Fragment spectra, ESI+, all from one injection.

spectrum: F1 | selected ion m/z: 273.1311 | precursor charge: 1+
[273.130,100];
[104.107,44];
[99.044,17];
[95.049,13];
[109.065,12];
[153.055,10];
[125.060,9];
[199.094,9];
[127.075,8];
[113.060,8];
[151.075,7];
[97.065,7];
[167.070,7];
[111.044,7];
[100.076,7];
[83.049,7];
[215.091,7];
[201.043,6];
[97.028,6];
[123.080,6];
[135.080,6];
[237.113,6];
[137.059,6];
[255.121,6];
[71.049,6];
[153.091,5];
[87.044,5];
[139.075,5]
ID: Ion formula probably C11H22NaO6+. This ion alone may not settle the call. Confidence 0.74. Observed at 0.5 min.
Annotated peaks: m/z 71.049 C4H7O+ | m/z 83.049 C5H7O+ loss of C6H15NaO5 | m/z 87.044 C4H7O2+ loss of C7H15NaO4 | m/z 95.049 C6H7O+ loss of C5H15NaO5 | m/z 97.028 C5H5O2+ loss of C6H17NaO4 | m/z 97.065 C6H9O+ loss of C5H13NaO5 | m/z 99.044 C5H7O2+ loss of C6H15NaO4 | m/z 109.065 C7H9O+ loss of C4H13NaO5 | m/z 111.044 C6H7O2+ loss of C5H15NaO4 | m/z 113.060 C6H9O2+ loss of C5H13NaO4 | m/z 125.060 C7H9O2+ loss of C4H13NaO4 | m/z 127.075 C7H11O2+ loss of C4H11NaO4 | m/z 137.059 C8H9O2+ loss of C3H13NaO4 | m/z 139.075 C8H11O2+ loss of C3H11NaO4 | m/z 151.075 C9H11O2+ loss of C2H11NaO4 | m/z 153.055 C8H9O3+ loss of C3H13NaO3 | m/z 153.091 C9H13O2+ loss of C2H9NaO4 | m/z 167.070 C9H11O3+ loss of C2H11NaO3 | m/z 199.094 C8H16NaO4+ loss of C3H6O2 | m/z 255.121 C11H20NaO5+ loss of H2O | m/z 273.130 C11H22NaO6+ precursor

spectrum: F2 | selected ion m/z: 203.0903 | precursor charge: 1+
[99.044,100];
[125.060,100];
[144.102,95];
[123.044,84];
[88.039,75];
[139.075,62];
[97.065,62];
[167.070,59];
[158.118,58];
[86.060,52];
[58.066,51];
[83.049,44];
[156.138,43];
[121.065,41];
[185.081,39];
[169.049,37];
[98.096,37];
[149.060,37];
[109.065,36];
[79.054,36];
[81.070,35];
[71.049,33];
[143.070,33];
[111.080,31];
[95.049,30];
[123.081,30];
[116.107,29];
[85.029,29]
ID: Composition C9H15O5+; not identified further. A better scan would help confirm this. Confidence 0.92. Observed at 0.5 min.
Annotated peaks: m/z 71.049 C4H7O+ loss of C5H8O4 | m/z 79.054 C6H7+ loss of C3H8O5 | m/z 81.070 C6H9+ loss of C3H6O5 | m/z 83.049 C5H7O+ loss of C4H8O4 | m/z 85.029 C4H5O2+ loss of C5H10O3 | m/z 95.049 C6H7O+ loss of C3H8O4 | m/z 97.065 C6H9O+ loss of C3H6O4 | m/z 99.044 C5H7O2+ loss of C4H8O3 | m/z 109.065 C7H9O+ loss of C2H6O4 | m/z 111.080 C7H11O+ loss of C2H4O4 | m/z 121.065 C8H9O+ loss of CH6O4 | m/z 123.044 C7H7O2+ loss of C2H8O3 | m/z 125.060 C7H9O2+ loss of C2H6O3 | m/z 139.075 C8H11O2+ loss of CH2O2 + H2O | m/z 143.070 C7H11O3+ loss of C2H4O2 | m/z 149.060 C9H9O2+ loss of 3 H2O | m/z 167.070 C9H11O3+ loss of 2 H2O | m/z 169.049 C8H9O4+ loss of CH6O | m/z 185.081 C9H13O4+ loss of H2O

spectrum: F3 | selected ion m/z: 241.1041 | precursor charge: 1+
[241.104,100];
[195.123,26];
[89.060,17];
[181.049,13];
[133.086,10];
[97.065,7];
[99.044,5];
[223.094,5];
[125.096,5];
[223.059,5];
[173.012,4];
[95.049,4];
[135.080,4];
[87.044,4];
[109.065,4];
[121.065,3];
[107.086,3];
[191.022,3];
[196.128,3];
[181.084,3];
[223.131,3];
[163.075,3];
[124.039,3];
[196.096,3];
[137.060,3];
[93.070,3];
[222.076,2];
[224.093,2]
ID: Ion formula probably C10H18NaO5+. This ion alone may not settle the call. Confidence 0.66. Observed at 0.5 min.
Annotated peaks: m/z 87.044 C4H7O2+ loss of C6H11NaO3 | m/z 89.060 C4H9O2+ loss of C6H9NaO3 | m/z 93.070 C7H9+ loss of C3H9NaO5 | m/z 95.049 C6H7O+ loss of C4H11NaO4 | m/z 97.065 C6H9O+ loss of C4H9NaO4 | m/z 99.044 C5H7O2+ loss of C5H11NaO3 | m/z 107.086 C8H11+ loss of C2H7NaO5 | m/z 109.065 C7H9O+ loss of C3H9NaO4 | m/z 121.065 C8H9O+ loss of C2H9NaO4 | m/z 137.060 C8H9O2+ loss of C2H9NaO3 | m/z 163.075 C10H11O2+ loss of H7NaO3 | m/z 181.084 C8H14NaO3+ loss of C2H4O2 | m/z 223.094 C10H16NaO4+ loss of H2O | m/z 241.104 C10H18NaO5+ precursor

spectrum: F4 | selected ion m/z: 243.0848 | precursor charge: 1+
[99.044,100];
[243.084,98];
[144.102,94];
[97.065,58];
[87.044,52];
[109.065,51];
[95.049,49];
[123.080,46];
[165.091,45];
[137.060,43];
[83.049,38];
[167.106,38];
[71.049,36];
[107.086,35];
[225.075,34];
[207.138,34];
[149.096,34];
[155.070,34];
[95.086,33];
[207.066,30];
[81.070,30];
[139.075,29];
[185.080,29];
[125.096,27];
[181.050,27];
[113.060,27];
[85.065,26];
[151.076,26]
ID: Ion formula probably C9H16NaO6+. This ion alone may not settle the call. Confidence 0.72. Observed at 0.5 min.
Annotated peaks: m/z 71.049 C4H7O+ loss of C5H9NaO5 | m/z 81.070 C6H9+ loss of C3H7NaO6 | m/z 83.049 C5H7O+ loss of C4H9NaO5 | m/z 85.065 C5H9O+ loss of C4H7NaO5 | m/z 87.044 C4H7O2+ loss of C5H9NaO4 | m/z 95.049 C6H7O+ loss of C3H9NaO5 | m/z 95.086 C7H11+ loss of C2H5NaO6 | m/z 97.065 C6H9O+ loss of C3H7NaO5 | m/z 99.044 C5H7O2+ loss of C4H9NaO4 | m/z 107.086 C8H11+ loss of CH5NaO6 | m/z 109.065 C7H9O+ loss of C2H7NaO5 | m/z 113.060 C6H9O2+ loss of C3H7NaO4 | m/z 137.060 C8H9O2+ loss of CH7NaO4 | m/z 139.075 C8H11O2+ loss of CH5NaO4 | m/z 151.076 C9H11O2+ loss of H5NaO4 | m/z 155.070 C8H11O3+ loss of CH5NaO3 | m/z 185.080 C9H13O4+ loss of H3NaO2 | m/z 243.084 C9H16NaO6+ precursor

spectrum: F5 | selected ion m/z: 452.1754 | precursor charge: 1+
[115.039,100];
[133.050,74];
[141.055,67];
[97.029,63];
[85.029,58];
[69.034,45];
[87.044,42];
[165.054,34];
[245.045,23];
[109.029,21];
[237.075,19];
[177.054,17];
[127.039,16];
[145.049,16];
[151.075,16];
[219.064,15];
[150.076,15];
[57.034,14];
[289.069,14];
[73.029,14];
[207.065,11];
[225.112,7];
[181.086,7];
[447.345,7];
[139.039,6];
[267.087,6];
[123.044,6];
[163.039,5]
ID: [M+NH4]+ of C18H26O12; a weak lead is COc1cc(OC2OC(COC3OCC(O)(CO)C3O)C(O)C(O)C2O)ccc1O or something close to it. Confidence 0.52. Observed at 0.5 min.
Candidates for C18H26O12 [M+NH4]+, with the chance of each: COc1cc(OC2OC(COC3OCC(O)(CO)C3O)C(O)C(O)C2O)ccc1O, p=0.32 | COc1cc(OC2OC(CO)C(O)C(O)C2OC2OCC(O)(CO)C2O)ccc1O, p=0.05 | none of these, p=0.63
Annotated peaks: m/z 57.034 C3H5O+ | m/z 69.034 C4H5O+ | m/z 73.029 C3H5O2+ | m/z 85.029 C4H5O2+ | m/z 87.044 C4H7O2+ | m/z 97.029 C5H5O2+ | m/z 109.029 C6H5O2+ | m/z 115.039 C5H7O3+ | m/z 123.044 C7H7O2+ | m/z 127.039 C6H7O3+ | m/z 133.050 C5H9O4+ | m/z 139.039 C7H7O3+ | m/z 141.055 C7H9O3+ | m/z 145.049 C6H9O4+ | m/z 150.076 C5H12NO4+ | m/z 151.075 C9H11O2+ | m/z 163.039 C9H7O3+ | m/z 165.054 C9H9O3+ | m/z 181.086 C10H13O3+ | m/z 207.065 C11H11O4+ | m/z 219.064 C12H11O4+ | m/z 225.112 C12H17O4+ | m/z 237.075 C12H13O5+ | m/z 245.045 C13H9O5+ | m/z 289.069 C15H13O6+ loss of C3H17NO6

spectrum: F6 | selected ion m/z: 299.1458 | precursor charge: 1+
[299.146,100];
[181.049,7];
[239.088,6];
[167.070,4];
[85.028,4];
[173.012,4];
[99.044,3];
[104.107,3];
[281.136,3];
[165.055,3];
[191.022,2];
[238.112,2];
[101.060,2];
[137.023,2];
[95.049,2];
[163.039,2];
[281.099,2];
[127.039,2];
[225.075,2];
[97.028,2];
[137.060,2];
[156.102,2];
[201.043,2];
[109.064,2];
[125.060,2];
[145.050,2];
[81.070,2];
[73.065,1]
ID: Neutral losses: H2O to 281.136. By mass alone: 104.107 C5H14NO+, 85.028 C4H5O2+, 81.070 C6H9+, 73.065 C4H9O+. Commonly read as 104.107 (choline), though other structures fit. Observed at 0.5 min.

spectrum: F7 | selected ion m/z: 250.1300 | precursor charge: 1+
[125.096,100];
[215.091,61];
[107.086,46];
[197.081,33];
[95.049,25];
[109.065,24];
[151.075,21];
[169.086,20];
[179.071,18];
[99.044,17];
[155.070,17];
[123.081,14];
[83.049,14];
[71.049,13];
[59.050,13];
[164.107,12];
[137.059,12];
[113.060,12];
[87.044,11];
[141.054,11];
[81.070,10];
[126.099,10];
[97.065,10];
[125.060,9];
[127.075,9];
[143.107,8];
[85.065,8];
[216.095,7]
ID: Ion formula probably C10H20NO6+. Confidence 0.72. Observed at 0.5 min.
Annotated peaks: m/z 59.050 C3H7O+ loss of C7H13NO5 | m/z 71.049 C4H7O+ loss of C6H13NO5 | m/z 81.070 C6H9+ loss of C4H11NO6 | m/z 83.049 C5H7O+ loss of C5H13NO5 | m/z 85.065 C5H9O+ loss of C5H11NO5 | m/z 87.044 C4H7O2+ loss of C6H13NO4 | m/z 95.049 C6H7O+ loss of C4H13NO5 | m/z 97.065 C6H9O+ loss of C4H11NO5 | m/z 99.044 C5H7O2+ loss of C5H13NO4 | m/z 107.086 C8H11+ loss of C2H9NO6 | m/z 109.065 C7H9O+ loss of C3H11NO5 | m/z 113.060 C6H9O2+ loss of C4H11NO4 | m/z 125.060 C7H9O2+ loss of C3H11NO4 | m/z 127.075 C7H11O2+ loss of C3H9NO4 | m/z 137.059 C8H9O2+ loss of C2H11NO4 | m/z 141.054 C7H9O3+ loss of C3H11NO3 | m/z 143.107 C8H15O2+ loss of C2H5NO4 | m/z 151.075 C9H11O2+ loss of CH9NO4 | m/z 155.070 C8H11O3+ loss of C2H9NO3 | m/z 169.086 C9H13O3+ loss of CH7NO3 | m/z 179.071 C10H11O3+ loss of H9NO3 | m/z 197.081 C10H13O4+ loss of 2 H2O + NH3 | m/z 215.091 C10H15O5+ loss of H2O + NH3

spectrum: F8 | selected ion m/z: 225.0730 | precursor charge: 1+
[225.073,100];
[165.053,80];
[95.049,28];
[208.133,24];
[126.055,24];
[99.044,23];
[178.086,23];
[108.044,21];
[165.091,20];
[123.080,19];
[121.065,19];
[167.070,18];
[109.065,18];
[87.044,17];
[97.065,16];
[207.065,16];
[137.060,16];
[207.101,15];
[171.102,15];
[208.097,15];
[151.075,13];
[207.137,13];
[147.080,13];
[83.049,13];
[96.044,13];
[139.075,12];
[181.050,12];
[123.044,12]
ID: C9H14NaO5+; most likely C9H14O5 as [M+Na]+. No structure assigned. Confidence 0.78. Observed at 0.5 min.
Annotated peaks: m/z 83.049 C5H7O+ loss of C4H7NaO4 | m/z 87.044 C4H7O2+ loss of C5H7NaO3 | m/z 95.049 C6H7O+ loss of C3H7NaO4 | m/z 97.065 C6H9O+ loss of C3H5NaO4 | m/z 99.044 C5H7O2+ loss of C4H7NaO3 | m/z 109.065 C7H9O+ loss of C2H5NaO4 | m/z 121.065 C8H9O+ loss of CH5NaO4 | m/z 123.044 C7H7O2+ loss of C2H7NaO3 | m/z 137.060 C8H9O2+ loss of CH5NaO3 | m/z 139.075 C8H11O2+ loss of CH3NaO3 | m/z 151.075 C9H11O2+ loss of H3NaO3 | m/z 165.053 C7H10NaO3+ loss of C2H4O2 | m/z 167.070 C9H11O3+ loss of H3NaO2 | m/z 225.073 C9H14NaO5+ precursor

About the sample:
Sample origin: Homo sapiens
Mass spectrometer: Q Exactive
Material: oral cavity swab
Method: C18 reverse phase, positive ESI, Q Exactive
Extract: ethanol-water (9:1)
Time: day 1
Tags: SEED, untargeted metabolomics, fecal
